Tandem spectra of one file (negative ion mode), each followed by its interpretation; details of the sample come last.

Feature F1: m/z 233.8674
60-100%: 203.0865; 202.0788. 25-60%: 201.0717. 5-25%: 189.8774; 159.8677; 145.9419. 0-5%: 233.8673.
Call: Mass differences fit CO2 to 189.8774, C2H2O3 to 159.8677. No confident formula. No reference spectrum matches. tR 1.6 min. Energy setting: 40.

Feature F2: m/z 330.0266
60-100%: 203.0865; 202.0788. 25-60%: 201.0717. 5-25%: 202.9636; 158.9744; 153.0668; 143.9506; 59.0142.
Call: Fragments with one fitting formula: 59.0142 C2H3O2-. Formula candidates: C18H11Cl2FN- (52% of fragment height). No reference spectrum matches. tR 1.6 min. Energy setting: 40.

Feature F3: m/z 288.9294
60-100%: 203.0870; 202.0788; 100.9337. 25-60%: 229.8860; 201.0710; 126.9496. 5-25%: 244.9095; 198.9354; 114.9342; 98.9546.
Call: Likely inorganic or metal-containing ion. The spectrum may be mixed. tR 1.7 min. Energy setting: 40.

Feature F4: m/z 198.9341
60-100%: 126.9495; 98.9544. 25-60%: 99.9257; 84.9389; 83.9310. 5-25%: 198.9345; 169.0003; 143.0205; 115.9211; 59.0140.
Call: Likely inorganic or metal-containing ion. tR 1.7 min. Energy setting: 40.

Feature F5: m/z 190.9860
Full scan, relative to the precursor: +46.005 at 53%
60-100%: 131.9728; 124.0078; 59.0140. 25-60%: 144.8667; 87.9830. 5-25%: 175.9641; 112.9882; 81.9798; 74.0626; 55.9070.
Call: Likely inorganic or metal-containing ion. tR 1.7 min. Energy setting: 40.

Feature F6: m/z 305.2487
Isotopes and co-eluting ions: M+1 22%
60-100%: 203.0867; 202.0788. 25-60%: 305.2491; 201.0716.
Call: Likely formula C20H34O2 ([M-H]-, ion C20H33O2-). Some main peaks are unassigned, so the spectrum may be mixed. tR 1.8 min. Energy setting: 40.

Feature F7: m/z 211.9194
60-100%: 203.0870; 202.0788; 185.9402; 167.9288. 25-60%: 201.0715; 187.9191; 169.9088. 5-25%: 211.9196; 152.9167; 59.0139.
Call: Likely inorganic or metal-containing ion. tR 1.8 min. Energy setting: 40.

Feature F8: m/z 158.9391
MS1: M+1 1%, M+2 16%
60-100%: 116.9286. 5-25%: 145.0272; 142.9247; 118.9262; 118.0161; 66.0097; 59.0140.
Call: Likely inorganic or metal-containing ion. tR 1.8 min. Energy setting: 40.

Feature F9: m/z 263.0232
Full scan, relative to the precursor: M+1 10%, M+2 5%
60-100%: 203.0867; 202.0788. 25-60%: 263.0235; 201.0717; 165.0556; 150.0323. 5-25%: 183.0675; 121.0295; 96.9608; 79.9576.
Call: Likely calcium adduct ion: CaC11H11O5-. tR 1.8 min. Energy setting: 40.

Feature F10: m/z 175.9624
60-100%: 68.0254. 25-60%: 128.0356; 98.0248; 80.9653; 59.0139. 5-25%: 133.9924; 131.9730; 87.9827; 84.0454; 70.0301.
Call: No confident formula. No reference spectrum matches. The spectrum may be mixed. tR 1.8 min. Energy setting: 40.

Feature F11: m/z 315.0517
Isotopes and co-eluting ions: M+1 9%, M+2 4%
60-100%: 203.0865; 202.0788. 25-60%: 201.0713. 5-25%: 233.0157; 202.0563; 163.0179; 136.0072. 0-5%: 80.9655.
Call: Formula candidates: C17H15O2S2- (57% of fragment height). Top candidate: [M-H]- of C17H16O2S2. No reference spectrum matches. tR 1.8 min. Energy setting: 40.

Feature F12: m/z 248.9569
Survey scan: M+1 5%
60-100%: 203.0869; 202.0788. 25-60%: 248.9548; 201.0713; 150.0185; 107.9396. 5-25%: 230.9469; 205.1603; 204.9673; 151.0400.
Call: Mass differences fit H2O to 230.9469. No confident formula. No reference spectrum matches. tR 1.9 min. Energy setting: 40.

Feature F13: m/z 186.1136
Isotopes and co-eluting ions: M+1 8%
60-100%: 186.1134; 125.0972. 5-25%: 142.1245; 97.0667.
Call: [M-H]- of C9H17NO3; best candidate, uncertain: 9-amino-9-oxononanoic acid, NC(=O)CCCCCCCC(=O)O. Class: Fatty Acyls. tR 1.9 min. Energy setting: 40.
Peaks: 186.1134 C9H16NO3- (precursor) | 142.1245 C8H16NO- | 125.0972 C8H13O- | 97.0667 C6H9O-
Structure candidates for C9H17NO3 [M-H]-, most likely first: 9-amino-9-oxononanoic acid, NC(=O)CCCCCCCC(=O)O, p=0.62 | 8-amino-2-methyl-8-oxooctanoic acid, CC(CCCCCC(N)=O)C(=O)O, p=0.04 | other, p=0.34

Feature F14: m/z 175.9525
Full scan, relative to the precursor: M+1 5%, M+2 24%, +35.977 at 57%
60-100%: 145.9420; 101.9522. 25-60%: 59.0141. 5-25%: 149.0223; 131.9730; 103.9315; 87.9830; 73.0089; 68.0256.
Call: Likely inorganic or metal-containing ion. tR 1.9 min. Energy setting: 40.

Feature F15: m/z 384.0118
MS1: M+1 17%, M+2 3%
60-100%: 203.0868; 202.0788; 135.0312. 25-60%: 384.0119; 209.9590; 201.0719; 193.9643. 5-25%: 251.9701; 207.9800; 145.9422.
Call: Mass differences fit C5H8O4 to 251.9701, C6H8O6 to 207.9800. Fragments with one fitting formula: 135.0312 C5H3N4O-. No confident formula. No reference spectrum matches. tR 1.9 min. Energy setting: 40.

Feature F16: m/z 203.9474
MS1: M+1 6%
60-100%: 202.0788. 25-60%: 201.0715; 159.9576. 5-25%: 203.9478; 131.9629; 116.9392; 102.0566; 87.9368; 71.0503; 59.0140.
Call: Mass differences fit CO2 to 159.9576. No confident formula. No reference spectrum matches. tR 1.9 min. Energy setting: 40.

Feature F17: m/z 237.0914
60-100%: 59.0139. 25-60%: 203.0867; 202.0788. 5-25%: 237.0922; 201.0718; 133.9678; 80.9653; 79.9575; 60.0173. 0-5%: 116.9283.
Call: Formula candidates: C8H17N2O4S- (74% of fragment height). Top candidate: [M-H]- of C8H18N2O4S. Assuming C8H17N2O4S-: main product ions: 80.9653 HO3S-, 59.0139 C2H3O2-. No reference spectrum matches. The spectrum may be mixed. tR 2.0 min. Energy setting: 40.

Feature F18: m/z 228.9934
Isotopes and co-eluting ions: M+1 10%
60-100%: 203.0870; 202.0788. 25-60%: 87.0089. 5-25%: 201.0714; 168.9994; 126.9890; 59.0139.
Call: Fragments with one fitting formula: 87.0089 C3H3O3-, 59.0139 C2H3O2-. No confident formula. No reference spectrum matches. tR 2.0 min. Energy setting: 40.

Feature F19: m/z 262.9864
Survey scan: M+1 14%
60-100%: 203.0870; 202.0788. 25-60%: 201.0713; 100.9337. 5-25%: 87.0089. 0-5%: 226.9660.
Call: Mass differences fit C6H10O5 to 100.9337. Fragments with one fitting formula: 87.0089 C3H3O3-. No confident formula. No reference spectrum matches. tR 2.1 min. Energy setting: 40.

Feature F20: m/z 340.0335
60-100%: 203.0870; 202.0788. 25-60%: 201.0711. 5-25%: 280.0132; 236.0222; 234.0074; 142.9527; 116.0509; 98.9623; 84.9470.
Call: Fragments with one fitting formula: 116.0509 C8H6N-. No confident formula. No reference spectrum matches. tR 2.1 min. Energy setting: 40.

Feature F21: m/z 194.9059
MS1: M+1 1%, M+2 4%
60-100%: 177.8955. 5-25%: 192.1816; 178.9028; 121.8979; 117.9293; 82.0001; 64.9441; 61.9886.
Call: Likely inorganic or metal-containing ion. tR 2.1 min. Energy setting: 40.

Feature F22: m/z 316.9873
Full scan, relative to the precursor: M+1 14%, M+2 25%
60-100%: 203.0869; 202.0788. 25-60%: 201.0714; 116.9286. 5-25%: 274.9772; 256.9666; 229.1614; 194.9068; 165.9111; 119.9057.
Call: Mass differences fit C2H4O2 to 256.9666. No confident formula. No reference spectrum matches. tR 2.2 min. Energy setting: 40.

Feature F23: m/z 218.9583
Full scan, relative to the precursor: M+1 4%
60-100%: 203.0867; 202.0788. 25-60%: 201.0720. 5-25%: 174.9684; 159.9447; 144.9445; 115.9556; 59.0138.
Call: Mass differences fit CO2 to 174.9684. No confident formula. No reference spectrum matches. tR 2.2 min. Energy setting: 40.

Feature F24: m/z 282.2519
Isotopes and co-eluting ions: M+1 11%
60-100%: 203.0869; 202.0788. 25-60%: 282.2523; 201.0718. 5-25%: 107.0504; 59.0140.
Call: The ion is C18H33O2-. What was isolated is the M+1 isotope of that ion. tR 2.2 min. Energy setting: 40.

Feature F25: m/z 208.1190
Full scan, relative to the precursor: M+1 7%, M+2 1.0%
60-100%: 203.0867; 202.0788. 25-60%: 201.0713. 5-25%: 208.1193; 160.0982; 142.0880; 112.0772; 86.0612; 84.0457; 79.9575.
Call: Ion formula probably C8H18NO5-. Some main peaks are unassigned, so the spectrum may be mixed. tR 2.2 min. Energy setting: 40.

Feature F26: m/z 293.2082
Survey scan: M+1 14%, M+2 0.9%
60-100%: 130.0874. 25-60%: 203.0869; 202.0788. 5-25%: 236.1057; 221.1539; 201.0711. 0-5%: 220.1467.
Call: Fragments with one fitting formula: 130.0874 C6H12NO2-. Formula candidates: C13H29N2O5- (32% of fragment height). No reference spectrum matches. tR 2.3 min. Energy setting: 40.

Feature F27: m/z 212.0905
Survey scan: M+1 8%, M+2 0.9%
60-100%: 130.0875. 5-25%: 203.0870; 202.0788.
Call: Ion formula probably C10H14NO4-. tR 2.3 min. Energy setting: 40.
Peaks: 130.0875 C6H12NO2-

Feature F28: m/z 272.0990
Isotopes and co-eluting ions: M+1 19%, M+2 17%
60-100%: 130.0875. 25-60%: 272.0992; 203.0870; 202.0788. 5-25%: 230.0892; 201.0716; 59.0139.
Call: Fragments with one fitting formula: 59.0139 C2H3O2-. No confident formula. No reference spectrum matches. tR 2.3 min. Energy setting: 40.

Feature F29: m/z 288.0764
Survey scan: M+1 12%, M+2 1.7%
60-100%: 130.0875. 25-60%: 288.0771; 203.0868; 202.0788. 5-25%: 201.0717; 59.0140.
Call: Fragments with one fitting formula: 130.0875 C6H12NO2-, 59.0140 C2H3O2-. No confident formula. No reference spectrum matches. tR 2.3 min. Energy setting: 40.

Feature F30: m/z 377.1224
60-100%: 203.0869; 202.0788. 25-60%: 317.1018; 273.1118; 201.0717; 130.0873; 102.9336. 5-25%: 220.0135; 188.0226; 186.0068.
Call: Mass differences fit C2H4O2 to 317.1018. Fragments with one fitting formula: 130.0873 C6H12NO2-. No confident formula. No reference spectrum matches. tR 2.3 min. Energy setting: 40.

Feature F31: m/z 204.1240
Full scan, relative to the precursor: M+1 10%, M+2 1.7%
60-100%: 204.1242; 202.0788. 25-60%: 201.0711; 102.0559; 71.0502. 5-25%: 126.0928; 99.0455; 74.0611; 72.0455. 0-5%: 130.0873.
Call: The ion is C9H18NO4-. tR 2.3 min. Energy setting: 40.

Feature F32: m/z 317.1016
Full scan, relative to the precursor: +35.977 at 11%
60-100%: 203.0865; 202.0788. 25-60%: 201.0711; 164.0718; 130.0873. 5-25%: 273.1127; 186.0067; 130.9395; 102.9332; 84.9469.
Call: Mass differences fit CO2 to 273.1127. Fragments with one fitting formula: 130.0873 C6H12NO2-. No confident formula. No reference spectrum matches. tR 2.3 min. Energy setting: 40.

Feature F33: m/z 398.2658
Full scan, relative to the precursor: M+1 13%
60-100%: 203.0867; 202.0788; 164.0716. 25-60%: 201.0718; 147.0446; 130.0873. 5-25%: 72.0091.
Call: Fragments with one fitting formula: 130.0873 C6H12NO2-, 72.0091 C2H2NO2-. No confident formula. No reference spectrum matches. tR 2.3 min. Energy setting: 40.

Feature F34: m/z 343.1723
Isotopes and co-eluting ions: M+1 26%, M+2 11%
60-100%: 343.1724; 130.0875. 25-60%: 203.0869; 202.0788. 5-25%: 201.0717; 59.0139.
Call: Fragments with one fitting formula: 130.0875 C6H12NO2-, 59.0139 C2H3O2-. No confident formula. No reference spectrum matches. tR 2.3 min. Energy setting: 40.

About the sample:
Acquired on: Thermo Orbitrap Exploris 120
Run type: pooled QC
Run details: material: Colon; chromatography: HILIC; Premier ZHILIC column (2.1 × 100 mm, 1.7 μm)
Project: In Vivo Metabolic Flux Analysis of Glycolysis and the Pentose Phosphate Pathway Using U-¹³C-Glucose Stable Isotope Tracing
